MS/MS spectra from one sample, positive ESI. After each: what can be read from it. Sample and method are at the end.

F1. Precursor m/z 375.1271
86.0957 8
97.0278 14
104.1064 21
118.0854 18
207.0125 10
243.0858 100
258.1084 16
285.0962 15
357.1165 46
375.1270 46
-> Small ions: 118.0854 C5H12NO2+, 104.1064 C5H14NO+, 97.0278 C5H5O2+. Possible markers: 104.1064 (choline). Retention time: 0.7 min. Collision energy 27.

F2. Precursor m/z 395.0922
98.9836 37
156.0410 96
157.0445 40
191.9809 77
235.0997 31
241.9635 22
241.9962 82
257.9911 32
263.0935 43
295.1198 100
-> Unknown. The spectrum may be mixed. Retention time: 0.7 min. Collision energy 27.

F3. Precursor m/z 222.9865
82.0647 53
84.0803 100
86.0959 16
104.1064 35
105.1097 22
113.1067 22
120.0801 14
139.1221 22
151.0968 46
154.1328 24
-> Unknown. Retention time: 0.7 min. Collision energy 27.

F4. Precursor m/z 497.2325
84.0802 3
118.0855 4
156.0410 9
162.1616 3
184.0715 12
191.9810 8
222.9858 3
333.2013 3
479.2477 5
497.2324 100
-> Small ions: 118.0855 C5H12NO2+, 84.0802 C5H10N+. Possible markers: 84.0802 (lysine or pipecolate immonium). The spectrum may be mixed. Retention time: 0.7 min. Collision energy 27.

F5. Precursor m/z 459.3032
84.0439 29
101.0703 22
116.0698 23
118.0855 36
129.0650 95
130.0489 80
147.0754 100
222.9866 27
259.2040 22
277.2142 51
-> Small ions: 147.0754 C5H11N2O3+, 130.0489 C5H8NO3+, 129.0650 C5H9N2O2+. Retention time: 0.7 min. Collision energy 27.

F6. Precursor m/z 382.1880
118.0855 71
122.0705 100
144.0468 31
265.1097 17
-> Small ions: 122.0705 C6H8N3+, 118.0855 C5H12NO2+. Retention time: 0.7 min. Collision energy 27.

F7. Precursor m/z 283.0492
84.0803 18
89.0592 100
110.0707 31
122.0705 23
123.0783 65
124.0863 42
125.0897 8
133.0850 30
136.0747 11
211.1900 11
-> Small ions: 124.0863 C6H10N3+, 110.0707 C5H8N3+, 89.0592 C4H9O2+. Possible markers: 110.0707 (histidine immonium), 89.0592 (polyethylene glycol unit). Candidate ion formulas, none certain: C10H11N4O4S+ 0.22. The spectrum may be mixed. Retention time: 0.7 min. Collision energy 27.

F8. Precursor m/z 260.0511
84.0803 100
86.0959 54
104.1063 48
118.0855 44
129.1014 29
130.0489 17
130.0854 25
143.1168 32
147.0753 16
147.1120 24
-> Small ions: 130.0489 C5H8NO3+, 118.0855 C5H12NO2+, 104.1063 C5H14NO+. Possible markers: 104.1063 (choline). Candidate ion formulas, none certain: C10H15NO3PS+ 0.23. The spectrum may be mixed. Retention time: 0.7 min. Collision energy 27.

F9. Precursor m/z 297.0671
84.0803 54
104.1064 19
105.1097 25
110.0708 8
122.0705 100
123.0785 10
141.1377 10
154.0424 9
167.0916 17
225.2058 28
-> Small ions: 84.0803 C5H10N+. Possible markers: 84.0803 (lysine or pipecolate immonium). The spectrum may be mixed. Retention time: 0.7 min. Collision energy 27.

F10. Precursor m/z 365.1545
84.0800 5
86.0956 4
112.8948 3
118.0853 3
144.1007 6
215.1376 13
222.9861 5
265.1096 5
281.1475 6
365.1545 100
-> Small ions: 118.0853 C5H12NO2+, 86.0956 C5H12N+, 84.0800 C5H10N+. Possible markers: 86.0956 (leucine or isoleucine immonium), 84.0800 (lysine or pipecolate immonium). Retention time: 0.7 min. Collision energy 27.

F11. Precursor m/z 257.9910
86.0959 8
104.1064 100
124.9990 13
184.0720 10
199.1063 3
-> No confident match or formula. The spectrum may be mixed. Retention time: 0.7 min. Collision energy 27.

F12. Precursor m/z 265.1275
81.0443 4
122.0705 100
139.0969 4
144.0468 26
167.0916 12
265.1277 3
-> Small ions: 167.0916 C7H11N4O+, 122.0705 C6H8N3+. The spectrum may be mixed. Retention time: 0.7 min. Collision energy 27.

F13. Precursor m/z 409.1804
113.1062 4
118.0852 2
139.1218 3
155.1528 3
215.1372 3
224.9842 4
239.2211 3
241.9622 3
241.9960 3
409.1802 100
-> Small ions: 155.1528 C9H19N2+, 139.1218 C8H15N2+, 113.1062 C6H13N2+. Retention time: 0.7 min. Collision energy 27.

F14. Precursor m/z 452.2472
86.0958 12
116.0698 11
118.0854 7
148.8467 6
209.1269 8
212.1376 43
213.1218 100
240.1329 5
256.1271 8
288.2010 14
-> Small ions: 118.0854 C5H12NO2+, 116.0698 C5H10NO2+, 86.0958 C5H12N+. Retention time: 0.7 min. Collision energy 27.

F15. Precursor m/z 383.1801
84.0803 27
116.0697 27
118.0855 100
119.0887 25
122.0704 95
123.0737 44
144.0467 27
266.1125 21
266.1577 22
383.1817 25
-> Small ions: 122.0704 C6H8N3+, 118.0855 C5H12NO2+, 84.0803 C5H10N+. Possible markers: 84.0803 (lysine or pipecolate immonium). Retention time: 0.7 min. Collision energy 27.

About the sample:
Organism or sample type: Helicoverpa armigera
Acquired on: Thermo Fusion Tribrid Orbitrap
Material: whole larvae
Method: positive mode
Medium: artificial diet
Treatment: artificial diet (control)
Time: late response (48 h)
Sample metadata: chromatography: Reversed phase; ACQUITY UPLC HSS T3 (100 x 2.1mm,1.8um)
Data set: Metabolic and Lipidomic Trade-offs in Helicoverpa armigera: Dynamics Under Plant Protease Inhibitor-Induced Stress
